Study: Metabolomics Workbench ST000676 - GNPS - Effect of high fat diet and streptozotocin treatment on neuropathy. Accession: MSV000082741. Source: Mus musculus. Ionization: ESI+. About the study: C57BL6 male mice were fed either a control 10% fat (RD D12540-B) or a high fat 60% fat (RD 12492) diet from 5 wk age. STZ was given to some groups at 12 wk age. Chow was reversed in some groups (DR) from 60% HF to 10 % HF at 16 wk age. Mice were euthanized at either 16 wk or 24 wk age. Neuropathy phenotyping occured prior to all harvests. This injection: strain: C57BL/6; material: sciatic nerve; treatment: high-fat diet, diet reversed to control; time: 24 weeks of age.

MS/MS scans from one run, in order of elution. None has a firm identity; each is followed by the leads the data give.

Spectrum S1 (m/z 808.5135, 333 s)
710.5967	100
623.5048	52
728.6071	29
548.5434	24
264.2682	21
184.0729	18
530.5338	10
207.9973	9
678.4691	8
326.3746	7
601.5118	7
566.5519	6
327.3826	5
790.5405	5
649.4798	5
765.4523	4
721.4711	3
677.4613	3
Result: Ion formula probably C42H76NNaO10P+.

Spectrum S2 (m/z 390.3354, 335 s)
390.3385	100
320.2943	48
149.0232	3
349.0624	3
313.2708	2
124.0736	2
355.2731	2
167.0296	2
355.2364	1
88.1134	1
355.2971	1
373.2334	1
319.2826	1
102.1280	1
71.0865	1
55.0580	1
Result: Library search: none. Candidate ion formulas, none certain: C25H44NO2+ 0.38.

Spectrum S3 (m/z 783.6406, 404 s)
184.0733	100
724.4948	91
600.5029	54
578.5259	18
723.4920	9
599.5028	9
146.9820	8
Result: Ion C45H88N2O6P+, likely [M+H]+ of C45H87N2O6P; structure open.

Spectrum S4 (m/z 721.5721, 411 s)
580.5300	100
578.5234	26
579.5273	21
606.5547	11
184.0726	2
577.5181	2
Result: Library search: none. Candidate ion formulas, none certain: C42H77N2O7+ 0.19.

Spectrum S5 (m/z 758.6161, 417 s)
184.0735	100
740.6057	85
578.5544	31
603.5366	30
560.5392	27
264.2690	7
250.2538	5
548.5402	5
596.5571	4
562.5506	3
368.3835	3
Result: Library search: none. No confident formula. Neutral losses: H2O to 740.6057, C6H12O6 to 578.5544.

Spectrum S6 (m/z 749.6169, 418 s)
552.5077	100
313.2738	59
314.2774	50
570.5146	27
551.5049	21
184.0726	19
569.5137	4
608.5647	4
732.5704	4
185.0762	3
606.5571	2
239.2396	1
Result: Tentatively the lipid PC O-33:1 (C41H82NO7P, [M+NH4]+).
Peak formulas, by exact mass: 184.0726 = C5H15NO4P+; 313.2738 = C19H37O3+; 551.5049 = C35H67O4+

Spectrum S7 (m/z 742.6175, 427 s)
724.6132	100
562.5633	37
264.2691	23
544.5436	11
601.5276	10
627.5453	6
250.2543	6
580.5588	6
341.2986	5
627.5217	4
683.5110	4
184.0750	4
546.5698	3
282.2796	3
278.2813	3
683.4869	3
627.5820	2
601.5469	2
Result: The ion is C43H84NO8+.

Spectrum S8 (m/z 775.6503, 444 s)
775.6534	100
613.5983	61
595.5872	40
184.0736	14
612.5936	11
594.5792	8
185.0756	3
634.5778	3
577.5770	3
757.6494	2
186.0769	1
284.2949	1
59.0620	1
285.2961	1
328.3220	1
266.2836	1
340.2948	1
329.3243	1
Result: Tentatively the lipid HexCer 38:0;O3 (C44H87NO9, [M+H]+). What was isolated is the M+1 isotope of that ion.

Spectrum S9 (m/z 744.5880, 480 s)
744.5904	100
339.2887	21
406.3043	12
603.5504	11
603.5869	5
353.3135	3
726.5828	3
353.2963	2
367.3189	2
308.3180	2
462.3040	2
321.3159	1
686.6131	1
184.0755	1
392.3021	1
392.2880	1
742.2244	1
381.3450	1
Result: Ion C42H83NO7P+, likely [M+H]+ of C42H82NO7P; structure open. This scan alone may not settle the call.
Peak formulas, by exact mass: 184.0755 = C12H10NO+; 321.3159 = C22H41O+; 339.2887 = C21H39O3+; 367.3189 = C23H43O3+; 726.5828 = C42H81NO6P+ (loss of H2O); 744.5904 = C42H83NO7P+ precursor

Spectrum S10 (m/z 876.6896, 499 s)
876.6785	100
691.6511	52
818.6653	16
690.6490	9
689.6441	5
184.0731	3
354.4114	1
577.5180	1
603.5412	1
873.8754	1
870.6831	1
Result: The ion is C50H95NNaO9+. This ion alone may not settle the call.

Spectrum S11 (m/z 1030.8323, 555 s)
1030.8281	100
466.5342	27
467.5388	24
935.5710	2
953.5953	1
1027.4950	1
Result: Ion C60H113NNaO10+, likely [M+Na]+ of C60H113NO10; structure open. This ion alone may not settle the call.
Peak formulas, by exact mass: 466.5342 = C32H68N+; 1030.8281 = C60H113NNaO10+ precursor

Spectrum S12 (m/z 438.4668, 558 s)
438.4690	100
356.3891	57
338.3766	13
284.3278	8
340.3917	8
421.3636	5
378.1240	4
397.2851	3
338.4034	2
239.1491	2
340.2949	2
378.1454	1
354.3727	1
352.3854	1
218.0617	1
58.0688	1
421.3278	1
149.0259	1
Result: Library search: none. Candidate ion formulas, none certain: C29H60NO+ 0.58. The first would be C29H59NO as [M+H]+. Under C29H60NO+: fragments: 356.3891 C23H50NO+, 340.3917 C23H50N+, 338.3766 C23H48N+.

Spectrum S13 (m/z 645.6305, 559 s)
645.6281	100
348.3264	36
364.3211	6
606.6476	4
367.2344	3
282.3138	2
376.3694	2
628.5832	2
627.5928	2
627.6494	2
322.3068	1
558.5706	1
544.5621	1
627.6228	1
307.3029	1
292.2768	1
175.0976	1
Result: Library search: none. Candidate ion formulas, none certain: C42H81N2O2+ 0.76. The first would be C42H80N2O2 as [M+H]+. Under C42H81N2O2+: fragment formulas: 364.3211 C23H42NO2+, 348.3264 C23H42NO+, 282.3138 C19H40N+.

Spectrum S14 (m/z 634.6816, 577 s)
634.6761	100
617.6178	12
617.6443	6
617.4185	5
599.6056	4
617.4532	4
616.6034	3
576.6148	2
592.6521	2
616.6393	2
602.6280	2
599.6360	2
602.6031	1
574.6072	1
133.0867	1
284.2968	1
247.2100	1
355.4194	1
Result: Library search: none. No confident formula. By mass alone: 133.0867 C6H13O3+.

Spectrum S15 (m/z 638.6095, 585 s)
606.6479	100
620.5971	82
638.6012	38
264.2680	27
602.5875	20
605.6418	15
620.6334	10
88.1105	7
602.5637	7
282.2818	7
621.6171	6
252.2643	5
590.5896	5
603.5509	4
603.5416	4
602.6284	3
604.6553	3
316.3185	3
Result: Likely inorganic or metal-containing ion.

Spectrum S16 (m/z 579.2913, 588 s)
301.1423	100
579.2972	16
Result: Ion formula probably C32H44NaO8+. This scan alone may not settle the call.

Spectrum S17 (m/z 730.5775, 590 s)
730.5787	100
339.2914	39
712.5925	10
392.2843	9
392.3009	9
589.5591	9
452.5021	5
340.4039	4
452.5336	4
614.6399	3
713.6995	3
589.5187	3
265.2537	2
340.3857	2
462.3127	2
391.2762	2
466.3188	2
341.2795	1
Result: Ion C41H81NO7P+, likely [M+H]+ of C41H80NO7P; structure open. Class: Glycerophospholipids.
Peak formulas, by exact mass: 265.2537 = C18H33O+; 339.2914 = C24H37N+•; 589.5187 = C38H69O4+; 730.5787 = C41H81NO7P+ precursor

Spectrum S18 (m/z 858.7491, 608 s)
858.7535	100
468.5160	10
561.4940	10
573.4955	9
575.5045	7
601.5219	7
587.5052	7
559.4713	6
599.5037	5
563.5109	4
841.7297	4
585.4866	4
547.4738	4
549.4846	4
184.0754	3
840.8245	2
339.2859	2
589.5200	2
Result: Ion formula probably C54H100NO6+. This scan alone may not settle the call.
Peak formulas, by exact mass: 184.0754 = C12H10NO+; 468.5160 = C31H66NO+; 547.4738 = C35H63O4+; 549.4846 = C35H65O4+; 559.4713 = C36H63O4+; 575.5045 = C37H67O4+; 585.4866 = C38H65O4+; 587.5052 = C38H67O4+; 589.5200 = C38H69O4+; 599.5037 = C39H67O4+; 601.5219 = C39H69O4+; 841.7297 = C54H97O6+ (loss of NH3); 858.7535 = C54H100NO6+ precursor

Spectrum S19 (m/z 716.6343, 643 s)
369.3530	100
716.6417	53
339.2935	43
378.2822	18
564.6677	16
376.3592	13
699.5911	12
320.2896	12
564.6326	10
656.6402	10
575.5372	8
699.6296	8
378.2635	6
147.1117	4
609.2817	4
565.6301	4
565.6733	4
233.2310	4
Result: Ion formula probably C49H82NO2+. This scan alone may not settle the call.
Peak formulas, by exact mass: 339.2935 = C24H37N+•; 369.3530 = C27H45+; 376.3592 = C25H46NO+; 716.6417 = C49H82NO2+ precursor

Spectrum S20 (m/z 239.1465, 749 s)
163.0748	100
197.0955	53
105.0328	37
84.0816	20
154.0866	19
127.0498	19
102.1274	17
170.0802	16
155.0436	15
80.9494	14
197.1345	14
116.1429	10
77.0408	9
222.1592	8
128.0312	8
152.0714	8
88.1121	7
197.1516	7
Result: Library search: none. No confident formula. Neutral losses: C2H2O to 197.1345. By mass alone: 116.1429 C7H18N+, 102.1274 C6H16N+, 88.1121 C5H14N+.
